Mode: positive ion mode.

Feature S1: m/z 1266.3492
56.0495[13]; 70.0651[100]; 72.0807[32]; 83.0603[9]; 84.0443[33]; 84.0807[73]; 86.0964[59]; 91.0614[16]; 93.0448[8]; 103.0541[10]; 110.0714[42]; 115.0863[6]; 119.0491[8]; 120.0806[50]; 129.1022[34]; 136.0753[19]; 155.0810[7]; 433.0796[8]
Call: Fragments with one fitting formula: 155.0810 C7H11N2O2+, 136.0753 C8H10NO+, 129.1022 C6H13N2O+, 120.0806 C8H10N+, 115.0863 C5H11N2O+, 110.0714 C5H8N3+, 103.0541 C8H7+, 93.0448 C5H5N2+, 86.0964 C5H12N+, 84.0807 C5H10N+, 84.0443 C4H6NO+, 83.0603 C4H7N2+, 72.0807 C4H10N+, 70.0651 C4H8N+, 56.0495 C3H6N+. Commonly read as 136.0753 (tyrosine immonium), 120.0806 (phenylalanine immonium), 110.0714 (histidine immonium), though other structures fit. Formula: undetermined. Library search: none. Eluted at 4.8 min.

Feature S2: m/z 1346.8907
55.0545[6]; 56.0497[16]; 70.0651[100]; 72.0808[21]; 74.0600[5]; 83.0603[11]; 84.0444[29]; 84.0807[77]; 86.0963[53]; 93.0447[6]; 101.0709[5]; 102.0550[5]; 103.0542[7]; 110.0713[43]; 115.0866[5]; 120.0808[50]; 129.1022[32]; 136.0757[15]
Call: Fragments with one fitting formula: 136.0757 C8H10NO+, 129.1022 C6H13N2O+, 120.0808 C8H10N+, 115.0866 C5H11N2O+, 110.0713 C5H8N3+, 103.0542 C8H7+, 101.0709 C4H9N2O+, 93.0447 C5H5N2+, 86.0963 C5H12N+, 84.0807 C5H10N+, 84.0444 C4H6NO+, 83.0603 C4H7N2+, 74.0600 C3H8NO+, 72.0808 C4H10N+, 70.0651 C4H8N+, 56.0497 C3H6N+, 55.0545 C4H7+. Commonly read as 136.0757 (tyrosine immonium), 120.0808 (phenylalanine immonium), 110.0713 (histidine immonium), though other structures fit. Formula: undetermined. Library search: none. Eluted at 4.8 min.

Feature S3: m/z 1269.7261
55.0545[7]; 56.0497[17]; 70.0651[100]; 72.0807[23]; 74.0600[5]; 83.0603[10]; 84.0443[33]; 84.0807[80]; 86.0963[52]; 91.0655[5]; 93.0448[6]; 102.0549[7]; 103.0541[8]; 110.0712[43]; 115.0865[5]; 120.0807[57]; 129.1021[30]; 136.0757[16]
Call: Fragments with one fitting formula: 136.0757 C8H10NO+, 129.1021 C6H13N2O+, 120.0807 C8H10N+, 110.0712 C5H8N3+, 103.0541 C8H7+, 102.0549 C4H8NO2+, 93.0448 C5H5N2+, 86.0963 C5H12N+, 84.0807 C5H10N+, 84.0443 C4H6NO+, 83.0603 C4H7N2+, 74.0600 C3H8NO+, 72.0807 C4H10N+, 70.0651 C4H8N+, 56.0497 C3H6N+, 55.0545 C4H7+. Commonly read as 136.0757 (tyrosine immonium), 120.0807 (phenylalanine immonium), 110.0712 (histidine immonium), though other structures fit. Formula: undetermined. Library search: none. Eluted at 4.8 min.

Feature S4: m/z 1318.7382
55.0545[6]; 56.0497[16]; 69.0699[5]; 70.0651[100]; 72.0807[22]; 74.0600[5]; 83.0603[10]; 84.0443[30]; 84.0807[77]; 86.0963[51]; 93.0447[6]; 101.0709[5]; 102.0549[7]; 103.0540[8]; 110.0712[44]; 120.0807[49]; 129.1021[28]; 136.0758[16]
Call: Fragments with one fitting formula: 136.0758 C8H10NO+, 129.1021 C6H13N2O+, 120.0807 C8H10N+, 110.0712 C5H8N3+, 103.0540 C8H7+, 102.0549 C4H8NO2+, 101.0709 C4H9N2O+, 93.0447 C5H5N2+, 86.0963 C5H12N+, 84.0807 C5H10N+, 84.0443 C4H6NO+, 83.0603 C4H7N2+, 74.0600 C3H8NO+, 72.0807 C4H10N+, 70.0651 C4H8N+, 69.0699 C5H9+, 56.0497 C3H6N+, 55.0545 C4H7+. Commonly read as 136.0758 (tyrosine immonium), 120.0807 (phenylalanine immonium), 110.0712 (histidine immonium), though other structures fit. Formula: undetermined. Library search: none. Eluted at 4.8 min.

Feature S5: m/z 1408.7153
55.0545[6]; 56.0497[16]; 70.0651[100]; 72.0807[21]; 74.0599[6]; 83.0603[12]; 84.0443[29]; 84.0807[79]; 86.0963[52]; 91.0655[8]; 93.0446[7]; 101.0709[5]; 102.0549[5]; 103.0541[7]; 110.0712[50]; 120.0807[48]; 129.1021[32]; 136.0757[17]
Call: Fragments with one fitting formula: 136.0757 C8H10NO+, 129.1021 C6H13N2O+, 120.0807 C8H10N+, 110.0712 C5H8N3+, 103.0541 C8H7+, 102.0549 C4H8NO2+, 101.0709 C4H9N2O+, 93.0446 C5H5N2+, 86.0963 C5H12N+, 84.0807 C5H10N+, 84.0443 C4H6NO+, 83.0603 C4H7N2+, 74.0599 C3H8NO+, 72.0807 C4H10N+, 70.0651 C4H8N+, 56.0497 C3H6N+, 55.0545 C4H7+. Commonly read as 136.0757 (tyrosine immonium), 120.0807 (phenylalanine immonium), 110.0712 (histidine immonium), though other structures fit. Formula: undetermined. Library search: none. Eluted at 4.8 min.

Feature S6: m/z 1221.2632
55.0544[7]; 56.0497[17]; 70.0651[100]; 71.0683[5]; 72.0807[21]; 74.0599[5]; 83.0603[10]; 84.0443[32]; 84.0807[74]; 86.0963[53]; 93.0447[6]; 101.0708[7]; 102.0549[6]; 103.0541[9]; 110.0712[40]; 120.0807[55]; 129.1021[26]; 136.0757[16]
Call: Fragments with one fitting formula: 136.0757 C8H10NO+, 129.1021 C6H13N2O+, 120.0807 C8H10N+, 110.0712 C5H8N3+, 103.0541 C8H7+, 102.0549 C4H8NO2+, 101.0708 C4H9N2O+, 93.0447 C5H5N2+, 86.0963 C5H12N+, 84.0807 C5H10N+, 84.0443 C4H6NO+, 83.0603 C4H7N2+, 74.0599 C3H8NO+, 72.0807 C4H10N+, 70.0651 C4H8N+, 56.0497 C3H6N+, 55.0544 C4H7+. Commonly read as 136.0757 (tyrosine immonium), 120.0807 (phenylalanine immonium), 110.0712 (histidine immonium), though other structures fit. Formula: undetermined. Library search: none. Eluted at 4.8 min.

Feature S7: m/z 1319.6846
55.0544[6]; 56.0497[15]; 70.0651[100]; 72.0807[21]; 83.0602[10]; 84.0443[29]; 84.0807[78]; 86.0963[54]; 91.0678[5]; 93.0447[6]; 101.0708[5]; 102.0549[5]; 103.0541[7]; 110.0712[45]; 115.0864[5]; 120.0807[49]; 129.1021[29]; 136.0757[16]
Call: Fragments with one fitting formula: 136.0757 C8H10NO+, 129.1021 C6H13N2O+, 120.0807 C8H10N+, 110.0712 C5H8N3+, 103.0541 C8H7+, 102.0549 C4H8NO2+, 101.0708 C4H9N2O+, 93.0447 C5H5N2+, 86.0963 C5H12N+, 84.0807 C5H10N+, 84.0443 C4H6NO+, 83.0602 C4H7N2+, 72.0807 C4H10N+, 70.0651 C4H8N+, 56.0497 C3H6N+, 55.0544 C4H7+. Commonly read as 136.0757 (tyrosine immonium), 120.0807 (phenylalanine immonium), 110.0712 (histidine immonium), though other structures fit. Formula: undetermined. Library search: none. Eluted at 4.8 min.

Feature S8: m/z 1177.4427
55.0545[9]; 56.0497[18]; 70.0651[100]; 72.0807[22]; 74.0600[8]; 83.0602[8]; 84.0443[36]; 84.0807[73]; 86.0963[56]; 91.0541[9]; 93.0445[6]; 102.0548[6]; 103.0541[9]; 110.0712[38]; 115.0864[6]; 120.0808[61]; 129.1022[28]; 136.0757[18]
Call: Fragments with one fitting formula: 136.0757 C8H10NO+, 129.1022 C6H13N2O+, 120.0808 C8H10N+, 115.0864 C5H11N2O+, 110.0712 C5H8N3+, 103.0541 C8H7+, 102.0548 C4H8NO2+, 93.0445 C5H5N2+, 91.0541 C7H7+, 86.0963 C5H12N+, 84.0807 C5H10N+, 84.0443 C4H6NO+, 83.0602 C4H7N2+, 74.0600 C3H8NO+, 72.0807 C4H10N+, 70.0651 C4H8N+, 56.0497 C3H6N+, 55.0545 C4H7+. Commonly read as 136.0757 (tyrosine immonium), 120.0808 (phenylalanine immonium), 110.0712 (histidine immonium), though other structures fit. Formula: undetermined. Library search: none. Eluted at 4.8 min.

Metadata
Organism or sample type: Mus musculus
Instrument: Q Exactive
Preparation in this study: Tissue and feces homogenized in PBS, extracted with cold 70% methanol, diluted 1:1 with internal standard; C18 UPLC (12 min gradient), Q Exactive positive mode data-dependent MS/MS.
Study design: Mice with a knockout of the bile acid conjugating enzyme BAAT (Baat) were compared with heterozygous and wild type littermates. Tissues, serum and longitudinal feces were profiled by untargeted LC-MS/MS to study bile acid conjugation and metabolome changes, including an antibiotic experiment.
Run details: genotype: Baat knockout; material: blood serum; extract: 70% methanol
Title: BAAT knockout mouse metabolome
